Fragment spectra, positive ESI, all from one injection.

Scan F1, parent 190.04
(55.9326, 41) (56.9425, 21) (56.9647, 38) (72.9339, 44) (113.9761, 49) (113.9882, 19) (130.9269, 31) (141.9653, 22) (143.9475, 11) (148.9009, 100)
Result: Likely inorganic or metal-containing ion. A better scan would help confirm this. Confidence 0.78. tR 131 s.

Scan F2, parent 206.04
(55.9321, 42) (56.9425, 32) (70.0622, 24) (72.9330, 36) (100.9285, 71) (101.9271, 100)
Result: Likely inorganic or metal-containing ion. A better scan would help confirm this. Confidence 0.78. tR 131 s.

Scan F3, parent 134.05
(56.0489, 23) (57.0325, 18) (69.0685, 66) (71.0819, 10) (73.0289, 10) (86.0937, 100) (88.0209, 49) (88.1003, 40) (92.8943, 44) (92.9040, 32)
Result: Likely inorganic or metal-containing ion. A better scan would help confirm this. Confidence 0.78. tR 131 s.

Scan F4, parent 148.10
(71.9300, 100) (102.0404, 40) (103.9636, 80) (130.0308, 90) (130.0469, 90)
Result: Likely inorganic or metal-containing ion. A better scan would help confirm this. Confidence 0.78. tR 132 s.

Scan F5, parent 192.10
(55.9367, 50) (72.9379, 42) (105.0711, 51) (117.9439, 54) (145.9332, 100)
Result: Likely inorganic or metal-containing ion. A better scan would help confirm this. Confidence 0.78. tR 132 s.

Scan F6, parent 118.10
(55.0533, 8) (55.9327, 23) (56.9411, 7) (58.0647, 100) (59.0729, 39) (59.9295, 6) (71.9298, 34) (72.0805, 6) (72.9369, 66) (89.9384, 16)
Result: No formula scored well. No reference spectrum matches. tR 132 s.

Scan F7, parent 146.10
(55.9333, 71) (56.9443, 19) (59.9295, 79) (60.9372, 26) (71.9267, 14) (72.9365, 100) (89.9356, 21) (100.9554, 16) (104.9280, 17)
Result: Likely inorganic or metal-containing ion. Confidence 0.80. tR 132 s.

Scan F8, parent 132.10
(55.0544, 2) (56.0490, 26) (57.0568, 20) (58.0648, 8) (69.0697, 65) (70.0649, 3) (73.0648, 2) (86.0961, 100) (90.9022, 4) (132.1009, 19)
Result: No formula scored well. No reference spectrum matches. tR 132 s.

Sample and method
Source: Mus musculus
MS platform: ABI Sciex 5600 TripleTOF
Treatment: untreated control
Genotype: wild type
Material: serum
Sample: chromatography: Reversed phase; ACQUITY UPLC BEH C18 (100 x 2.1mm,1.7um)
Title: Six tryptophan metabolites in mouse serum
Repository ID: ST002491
